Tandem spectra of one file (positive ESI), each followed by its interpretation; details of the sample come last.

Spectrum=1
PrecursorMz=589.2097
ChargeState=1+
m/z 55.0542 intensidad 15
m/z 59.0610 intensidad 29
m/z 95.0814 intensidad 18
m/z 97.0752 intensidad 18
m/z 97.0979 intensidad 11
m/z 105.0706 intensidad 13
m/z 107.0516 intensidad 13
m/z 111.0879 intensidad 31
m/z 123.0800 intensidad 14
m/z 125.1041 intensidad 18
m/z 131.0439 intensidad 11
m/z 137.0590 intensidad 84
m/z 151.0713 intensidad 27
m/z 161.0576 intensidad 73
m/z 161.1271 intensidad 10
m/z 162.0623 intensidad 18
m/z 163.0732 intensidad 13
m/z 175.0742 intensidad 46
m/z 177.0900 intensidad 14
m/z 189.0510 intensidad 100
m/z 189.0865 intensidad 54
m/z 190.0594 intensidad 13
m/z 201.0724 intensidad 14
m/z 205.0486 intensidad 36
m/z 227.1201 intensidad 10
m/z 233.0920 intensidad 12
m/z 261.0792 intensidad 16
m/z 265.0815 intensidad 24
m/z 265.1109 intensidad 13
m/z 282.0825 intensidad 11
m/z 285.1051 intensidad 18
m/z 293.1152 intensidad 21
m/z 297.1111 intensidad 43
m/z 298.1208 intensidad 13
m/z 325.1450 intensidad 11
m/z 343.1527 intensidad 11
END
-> Fragments with one fitting formula: 105.0706 C8H9+, 97.0752 C5H9N2+, 59.0610 C2H7N2+, 55.0542 C4H7+. RT 1827 s.

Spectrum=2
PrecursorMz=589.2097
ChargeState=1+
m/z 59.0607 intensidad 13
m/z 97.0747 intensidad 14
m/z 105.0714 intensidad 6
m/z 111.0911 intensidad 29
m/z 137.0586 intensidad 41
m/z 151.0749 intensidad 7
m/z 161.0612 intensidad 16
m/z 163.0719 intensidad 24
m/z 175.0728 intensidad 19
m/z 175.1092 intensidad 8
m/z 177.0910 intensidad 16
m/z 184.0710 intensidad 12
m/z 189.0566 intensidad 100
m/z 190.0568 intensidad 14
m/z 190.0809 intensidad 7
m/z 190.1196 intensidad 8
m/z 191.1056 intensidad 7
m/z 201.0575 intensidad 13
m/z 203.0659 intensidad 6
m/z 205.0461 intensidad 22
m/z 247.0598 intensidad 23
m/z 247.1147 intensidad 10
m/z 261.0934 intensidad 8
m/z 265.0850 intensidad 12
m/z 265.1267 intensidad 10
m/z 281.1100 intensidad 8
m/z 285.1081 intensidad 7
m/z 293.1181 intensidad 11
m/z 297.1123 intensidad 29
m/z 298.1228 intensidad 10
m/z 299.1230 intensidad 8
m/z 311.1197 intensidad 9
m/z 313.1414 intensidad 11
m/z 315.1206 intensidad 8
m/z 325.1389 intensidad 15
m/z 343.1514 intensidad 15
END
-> Fragments with one fitting formula: 111.0911 C6H11N2+, 59.0607 C2H7N2+. RT 1827 s.

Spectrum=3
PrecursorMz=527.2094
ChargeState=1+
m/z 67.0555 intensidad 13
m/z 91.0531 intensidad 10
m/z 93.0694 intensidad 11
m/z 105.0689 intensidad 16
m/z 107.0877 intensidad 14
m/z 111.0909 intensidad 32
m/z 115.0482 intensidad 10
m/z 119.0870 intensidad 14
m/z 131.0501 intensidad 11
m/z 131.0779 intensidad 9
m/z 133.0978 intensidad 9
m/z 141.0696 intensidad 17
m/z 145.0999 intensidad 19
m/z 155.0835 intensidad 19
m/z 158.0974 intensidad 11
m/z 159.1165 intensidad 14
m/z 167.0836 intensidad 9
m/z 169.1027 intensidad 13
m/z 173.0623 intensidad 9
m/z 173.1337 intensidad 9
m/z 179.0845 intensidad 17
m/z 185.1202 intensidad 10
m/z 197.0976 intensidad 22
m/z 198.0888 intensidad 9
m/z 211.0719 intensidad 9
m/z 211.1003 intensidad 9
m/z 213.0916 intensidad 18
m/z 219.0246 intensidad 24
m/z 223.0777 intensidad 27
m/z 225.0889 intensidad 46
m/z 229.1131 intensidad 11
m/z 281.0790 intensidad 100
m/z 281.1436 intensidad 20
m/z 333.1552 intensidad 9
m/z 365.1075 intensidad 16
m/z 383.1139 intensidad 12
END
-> Fragments with one fitting formula: 159.1165 C12H15+, 141.0696 C11H9+, 111.0909 C6H11N2+, 105.0689 C8H9+, 93.0694 C7H9+. RT 1812 s.

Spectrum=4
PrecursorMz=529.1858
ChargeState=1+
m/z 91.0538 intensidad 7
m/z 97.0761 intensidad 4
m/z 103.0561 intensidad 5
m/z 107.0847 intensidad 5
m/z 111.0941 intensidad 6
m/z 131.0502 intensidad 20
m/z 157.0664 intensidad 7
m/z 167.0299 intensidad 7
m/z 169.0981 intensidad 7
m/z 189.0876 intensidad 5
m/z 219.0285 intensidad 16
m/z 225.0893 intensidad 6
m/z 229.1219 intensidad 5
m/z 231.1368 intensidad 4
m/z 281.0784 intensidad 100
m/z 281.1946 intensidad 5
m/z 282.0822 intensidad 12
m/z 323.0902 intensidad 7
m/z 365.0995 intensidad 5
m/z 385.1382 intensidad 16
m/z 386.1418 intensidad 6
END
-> Fragments with one fitting formula: 107.0847 C8H11+, 91.0538 C7H7+. RT 1816 s.

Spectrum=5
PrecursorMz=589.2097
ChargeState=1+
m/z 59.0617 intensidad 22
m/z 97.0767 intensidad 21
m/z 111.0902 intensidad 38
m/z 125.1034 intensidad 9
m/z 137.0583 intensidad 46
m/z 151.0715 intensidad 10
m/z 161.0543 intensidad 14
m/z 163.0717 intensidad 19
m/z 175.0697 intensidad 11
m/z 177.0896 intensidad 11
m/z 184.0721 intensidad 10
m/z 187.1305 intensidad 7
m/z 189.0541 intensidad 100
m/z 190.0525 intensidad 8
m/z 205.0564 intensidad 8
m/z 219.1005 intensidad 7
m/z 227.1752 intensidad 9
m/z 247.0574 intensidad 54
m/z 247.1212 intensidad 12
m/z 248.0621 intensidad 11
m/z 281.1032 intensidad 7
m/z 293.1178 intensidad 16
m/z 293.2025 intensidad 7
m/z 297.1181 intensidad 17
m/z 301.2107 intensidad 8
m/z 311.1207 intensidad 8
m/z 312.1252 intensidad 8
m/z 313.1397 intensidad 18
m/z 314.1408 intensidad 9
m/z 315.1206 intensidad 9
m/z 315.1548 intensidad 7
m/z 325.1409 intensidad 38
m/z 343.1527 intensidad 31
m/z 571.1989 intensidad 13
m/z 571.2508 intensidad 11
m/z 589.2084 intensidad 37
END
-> Precursor loses H2O to 571.1989. Fragments with one fitting formula: 97.0767 C5H9N2+. RT 1850 s.

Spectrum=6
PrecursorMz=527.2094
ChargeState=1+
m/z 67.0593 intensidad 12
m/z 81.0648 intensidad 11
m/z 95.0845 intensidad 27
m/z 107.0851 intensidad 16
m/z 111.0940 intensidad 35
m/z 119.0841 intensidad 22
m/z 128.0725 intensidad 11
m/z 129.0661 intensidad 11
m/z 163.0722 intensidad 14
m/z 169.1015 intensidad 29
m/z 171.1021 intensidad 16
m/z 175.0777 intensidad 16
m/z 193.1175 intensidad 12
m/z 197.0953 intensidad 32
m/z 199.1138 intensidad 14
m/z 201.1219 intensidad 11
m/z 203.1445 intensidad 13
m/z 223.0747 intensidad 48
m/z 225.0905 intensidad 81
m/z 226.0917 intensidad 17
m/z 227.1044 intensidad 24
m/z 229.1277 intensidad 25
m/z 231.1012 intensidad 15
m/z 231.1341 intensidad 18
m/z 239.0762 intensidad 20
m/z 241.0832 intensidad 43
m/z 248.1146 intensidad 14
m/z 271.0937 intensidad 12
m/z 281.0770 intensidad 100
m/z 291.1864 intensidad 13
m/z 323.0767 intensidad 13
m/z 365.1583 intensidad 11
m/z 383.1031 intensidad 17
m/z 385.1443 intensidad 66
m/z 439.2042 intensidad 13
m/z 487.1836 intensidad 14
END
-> Precursor loses C6H10O5 to 365.1583. Fragments with one fitting formula: 169.1015 C13H13+, 107.0851 C8H11+. RT 1811 s.

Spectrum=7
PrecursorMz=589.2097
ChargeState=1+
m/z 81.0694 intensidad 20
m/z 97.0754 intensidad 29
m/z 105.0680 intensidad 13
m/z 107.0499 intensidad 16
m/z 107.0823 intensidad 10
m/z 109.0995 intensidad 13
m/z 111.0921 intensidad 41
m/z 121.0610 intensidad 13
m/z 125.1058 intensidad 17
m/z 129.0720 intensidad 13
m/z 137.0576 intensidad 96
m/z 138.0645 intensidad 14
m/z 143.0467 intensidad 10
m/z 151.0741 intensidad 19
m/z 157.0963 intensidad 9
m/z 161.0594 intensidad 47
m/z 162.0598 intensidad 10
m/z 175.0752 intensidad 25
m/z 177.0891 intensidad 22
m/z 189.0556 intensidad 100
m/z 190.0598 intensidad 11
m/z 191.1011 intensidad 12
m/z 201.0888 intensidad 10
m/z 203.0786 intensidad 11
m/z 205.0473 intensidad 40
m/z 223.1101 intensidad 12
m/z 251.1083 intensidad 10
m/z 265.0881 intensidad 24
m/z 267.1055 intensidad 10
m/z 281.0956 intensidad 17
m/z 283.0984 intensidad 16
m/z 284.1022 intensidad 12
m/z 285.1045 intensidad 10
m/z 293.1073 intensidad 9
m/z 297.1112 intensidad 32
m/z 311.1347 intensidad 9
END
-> Fragments with one fitting formula: 111.0921 C6H11N2+, 97.0754 C5H9N2+, 81.0694 C6H9+. RT 1826 s.

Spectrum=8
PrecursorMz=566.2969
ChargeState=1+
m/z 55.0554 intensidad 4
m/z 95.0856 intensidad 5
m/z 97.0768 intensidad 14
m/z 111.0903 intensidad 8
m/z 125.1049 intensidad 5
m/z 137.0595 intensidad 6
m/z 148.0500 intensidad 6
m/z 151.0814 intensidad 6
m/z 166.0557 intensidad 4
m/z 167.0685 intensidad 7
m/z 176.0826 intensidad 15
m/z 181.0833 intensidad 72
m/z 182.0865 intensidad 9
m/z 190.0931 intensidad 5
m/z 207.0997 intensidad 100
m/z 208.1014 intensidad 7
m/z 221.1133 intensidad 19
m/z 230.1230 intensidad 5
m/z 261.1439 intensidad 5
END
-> Fragments with one fitting formula: 97.0768 C5H9N2+, 95.0856 C7H11+. RT 1840 s.

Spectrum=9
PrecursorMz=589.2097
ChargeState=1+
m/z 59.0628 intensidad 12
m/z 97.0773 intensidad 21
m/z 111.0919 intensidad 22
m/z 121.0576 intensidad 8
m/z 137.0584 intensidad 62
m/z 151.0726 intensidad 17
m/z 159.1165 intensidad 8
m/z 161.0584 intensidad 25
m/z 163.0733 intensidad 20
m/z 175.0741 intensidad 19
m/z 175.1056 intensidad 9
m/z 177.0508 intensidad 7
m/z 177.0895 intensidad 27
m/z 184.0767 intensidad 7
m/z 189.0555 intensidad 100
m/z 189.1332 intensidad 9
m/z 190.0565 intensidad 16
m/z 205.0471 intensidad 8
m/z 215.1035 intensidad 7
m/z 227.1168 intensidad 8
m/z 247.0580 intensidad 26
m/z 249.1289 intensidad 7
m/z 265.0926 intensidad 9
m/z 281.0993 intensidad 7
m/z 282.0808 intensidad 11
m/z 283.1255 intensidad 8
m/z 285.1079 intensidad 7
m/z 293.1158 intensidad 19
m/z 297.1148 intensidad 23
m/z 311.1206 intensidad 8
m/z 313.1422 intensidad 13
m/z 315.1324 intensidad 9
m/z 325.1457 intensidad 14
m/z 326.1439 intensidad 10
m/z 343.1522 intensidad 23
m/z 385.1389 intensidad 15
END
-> Fragments with one fitting formula: 159.1165 C12H15+, 111.0919 C6H11N2+. RT 1825 s.

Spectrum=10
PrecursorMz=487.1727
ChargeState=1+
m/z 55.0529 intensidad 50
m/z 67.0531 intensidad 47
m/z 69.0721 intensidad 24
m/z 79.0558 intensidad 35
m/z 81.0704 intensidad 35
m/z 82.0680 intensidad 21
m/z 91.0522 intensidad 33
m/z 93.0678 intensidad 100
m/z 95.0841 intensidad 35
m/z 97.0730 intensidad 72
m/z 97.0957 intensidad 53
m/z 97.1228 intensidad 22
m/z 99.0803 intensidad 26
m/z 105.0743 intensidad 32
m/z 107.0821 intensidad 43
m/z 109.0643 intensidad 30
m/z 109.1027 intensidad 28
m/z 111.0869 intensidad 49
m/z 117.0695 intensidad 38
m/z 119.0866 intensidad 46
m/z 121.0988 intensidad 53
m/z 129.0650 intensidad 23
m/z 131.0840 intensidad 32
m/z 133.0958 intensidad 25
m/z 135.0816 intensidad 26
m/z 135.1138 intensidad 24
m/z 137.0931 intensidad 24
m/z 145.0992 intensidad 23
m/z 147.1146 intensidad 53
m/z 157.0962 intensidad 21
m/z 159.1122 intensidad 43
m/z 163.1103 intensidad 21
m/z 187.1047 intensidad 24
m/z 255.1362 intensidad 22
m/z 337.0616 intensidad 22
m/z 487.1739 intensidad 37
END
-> Fragments with one fitting formula: 133.0958 C5H13N2O2+, 117.0695 C9H9+, 81.0704 C6H9+, 55.0529 C4H7+. RT 1772 s.

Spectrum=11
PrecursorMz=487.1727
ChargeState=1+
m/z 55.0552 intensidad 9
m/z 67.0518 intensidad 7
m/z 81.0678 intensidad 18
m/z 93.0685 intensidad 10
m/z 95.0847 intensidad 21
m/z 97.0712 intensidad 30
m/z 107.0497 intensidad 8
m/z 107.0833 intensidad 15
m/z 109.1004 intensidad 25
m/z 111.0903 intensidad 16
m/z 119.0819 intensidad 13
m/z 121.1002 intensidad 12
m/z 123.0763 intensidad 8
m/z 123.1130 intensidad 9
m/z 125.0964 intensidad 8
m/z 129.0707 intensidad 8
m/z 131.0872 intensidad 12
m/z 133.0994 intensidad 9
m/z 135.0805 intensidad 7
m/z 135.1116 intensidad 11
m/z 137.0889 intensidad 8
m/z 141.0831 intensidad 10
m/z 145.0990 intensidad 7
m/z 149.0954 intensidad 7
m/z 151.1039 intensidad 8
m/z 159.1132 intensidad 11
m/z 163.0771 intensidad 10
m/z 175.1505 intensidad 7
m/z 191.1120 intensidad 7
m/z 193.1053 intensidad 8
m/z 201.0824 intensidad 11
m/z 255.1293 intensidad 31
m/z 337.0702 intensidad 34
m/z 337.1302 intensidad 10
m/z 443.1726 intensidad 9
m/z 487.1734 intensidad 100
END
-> Fragments with one fitting formula: 135.1116 C5H15N2O2+, 135.0805 C9H11O+, 125.0964 C8H13O+, 121.1002 C9H13+, 109.1004 C8H13+, 107.0497 C7H7O+, 95.0847 C7H11+, 55.0552 C4H7+. RT 1772 s.

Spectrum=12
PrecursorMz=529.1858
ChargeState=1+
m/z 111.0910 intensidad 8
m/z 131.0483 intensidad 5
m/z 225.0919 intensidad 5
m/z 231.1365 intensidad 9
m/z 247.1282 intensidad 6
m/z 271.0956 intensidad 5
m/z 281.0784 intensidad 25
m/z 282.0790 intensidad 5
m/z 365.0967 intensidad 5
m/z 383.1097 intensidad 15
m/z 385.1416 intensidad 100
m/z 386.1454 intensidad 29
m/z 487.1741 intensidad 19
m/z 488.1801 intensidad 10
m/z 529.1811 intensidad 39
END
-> Precursor loses C2H2O to 487.1741. Fragments with one fitting formula: 111.0910 C6H11N2+. RT 1817 s.

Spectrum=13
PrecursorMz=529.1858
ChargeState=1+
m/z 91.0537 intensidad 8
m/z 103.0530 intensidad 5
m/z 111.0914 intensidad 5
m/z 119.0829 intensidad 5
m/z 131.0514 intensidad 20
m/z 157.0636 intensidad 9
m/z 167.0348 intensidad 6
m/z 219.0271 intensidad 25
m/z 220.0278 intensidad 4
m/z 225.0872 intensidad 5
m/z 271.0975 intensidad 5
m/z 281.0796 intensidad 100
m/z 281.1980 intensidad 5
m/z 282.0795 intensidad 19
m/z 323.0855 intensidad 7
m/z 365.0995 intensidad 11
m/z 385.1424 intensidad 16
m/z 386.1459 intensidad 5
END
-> Fragments with one fitting formula: 111.0914 C6H11N2+, 91.0537 C7H7+. RT 1818 s.

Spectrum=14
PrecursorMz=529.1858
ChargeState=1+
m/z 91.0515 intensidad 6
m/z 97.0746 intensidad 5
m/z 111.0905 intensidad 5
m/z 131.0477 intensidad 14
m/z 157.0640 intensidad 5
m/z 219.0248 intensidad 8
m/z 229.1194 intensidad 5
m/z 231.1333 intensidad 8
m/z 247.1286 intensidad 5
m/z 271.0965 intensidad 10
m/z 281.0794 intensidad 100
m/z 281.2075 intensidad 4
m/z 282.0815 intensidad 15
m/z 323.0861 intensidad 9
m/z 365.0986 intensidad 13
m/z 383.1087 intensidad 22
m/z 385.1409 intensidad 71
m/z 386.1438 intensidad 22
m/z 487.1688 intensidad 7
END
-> No annotation. RT 1819 s.

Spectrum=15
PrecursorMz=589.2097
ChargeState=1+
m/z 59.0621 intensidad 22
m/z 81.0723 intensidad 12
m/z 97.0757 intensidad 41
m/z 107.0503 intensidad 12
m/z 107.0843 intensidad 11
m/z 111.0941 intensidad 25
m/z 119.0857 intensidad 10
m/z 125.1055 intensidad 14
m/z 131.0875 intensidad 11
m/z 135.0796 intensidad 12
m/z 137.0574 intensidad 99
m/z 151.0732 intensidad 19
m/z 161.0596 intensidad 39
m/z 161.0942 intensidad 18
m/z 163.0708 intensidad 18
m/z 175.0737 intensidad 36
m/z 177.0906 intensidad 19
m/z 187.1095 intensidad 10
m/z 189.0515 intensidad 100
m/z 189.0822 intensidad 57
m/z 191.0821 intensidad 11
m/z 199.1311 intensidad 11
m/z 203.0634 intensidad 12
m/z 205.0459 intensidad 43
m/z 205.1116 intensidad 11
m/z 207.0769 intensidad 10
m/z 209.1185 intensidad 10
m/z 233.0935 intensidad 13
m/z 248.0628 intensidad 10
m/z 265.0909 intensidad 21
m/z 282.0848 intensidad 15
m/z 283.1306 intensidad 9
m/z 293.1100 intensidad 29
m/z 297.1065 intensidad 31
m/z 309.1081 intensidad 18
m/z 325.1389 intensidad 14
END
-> Fragments with one fitting formula: 119.0857 C9H11+, 97.0757 C5H9N2+. RT 1831 s.

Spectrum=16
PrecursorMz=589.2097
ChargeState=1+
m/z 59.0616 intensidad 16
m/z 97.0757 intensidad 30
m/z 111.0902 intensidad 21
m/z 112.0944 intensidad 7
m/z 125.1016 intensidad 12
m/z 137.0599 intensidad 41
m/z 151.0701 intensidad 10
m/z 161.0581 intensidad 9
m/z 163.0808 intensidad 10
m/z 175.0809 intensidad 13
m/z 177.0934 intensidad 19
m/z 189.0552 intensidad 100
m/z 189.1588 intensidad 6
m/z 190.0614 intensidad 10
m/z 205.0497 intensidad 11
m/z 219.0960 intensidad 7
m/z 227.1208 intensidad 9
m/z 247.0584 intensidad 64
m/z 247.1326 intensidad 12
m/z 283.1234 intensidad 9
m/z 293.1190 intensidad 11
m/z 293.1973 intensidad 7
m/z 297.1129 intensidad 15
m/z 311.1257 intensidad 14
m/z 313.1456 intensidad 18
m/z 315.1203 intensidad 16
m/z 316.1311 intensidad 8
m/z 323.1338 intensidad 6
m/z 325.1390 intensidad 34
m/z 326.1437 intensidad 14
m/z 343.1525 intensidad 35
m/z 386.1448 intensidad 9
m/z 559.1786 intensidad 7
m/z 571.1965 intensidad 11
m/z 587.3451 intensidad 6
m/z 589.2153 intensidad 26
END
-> Precursor loses H2O to 571.1965. Fragments with one fitting formula: 97.0757 C5H9N2+. RT 1827 s.

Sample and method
Source: Sarcandra hainanensis
Acquired on: 6520B Q-TOF LC/MS
Preparation in this study: Plant extract analysed by UPLC-MS/MS on an Agilent 6520B Q-TOF in positive mode, with separate acquisitions for precursor ranges 200-400, 400-600 and 600-1000.
Sample: material: plant extract
Project: UPLC-MS/MS data of Sarcandra hainanensis extract
Accession: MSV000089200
